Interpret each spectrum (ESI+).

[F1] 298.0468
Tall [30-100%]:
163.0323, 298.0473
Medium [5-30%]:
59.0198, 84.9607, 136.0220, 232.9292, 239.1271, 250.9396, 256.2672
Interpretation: Composition C15H12N3S2+; not identified further. A better scan would help confirm this. Retention 134 s.

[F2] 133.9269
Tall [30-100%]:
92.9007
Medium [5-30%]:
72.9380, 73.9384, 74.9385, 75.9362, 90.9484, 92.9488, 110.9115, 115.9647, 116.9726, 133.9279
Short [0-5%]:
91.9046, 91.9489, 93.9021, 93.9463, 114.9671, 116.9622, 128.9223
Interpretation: Reads as inorganic or metal-containing ion. Confidence 0.80. Retention 17 s.

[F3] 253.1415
Tall [30-100%]:
253.1413 [C12H22NaO4+ precursor]
Medium [5-30%]:
55.0515, 84.9602, 171.9711, 193.0845 [C9H14NaO3+ (C3H8O lost)], 195.1002 [C9H16NaO3+ (C3H6O lost)], 248.9411
Short [0-5%]:
62.9409
Interpretation: Ion formula probably C12H22NaO4+. Confidence 0.86. Retention 118 s.

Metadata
Instrument: Q Exactive
This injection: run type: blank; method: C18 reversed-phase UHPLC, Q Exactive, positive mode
Study: Lab Serum Samples - No Phree Kit 020520
Repository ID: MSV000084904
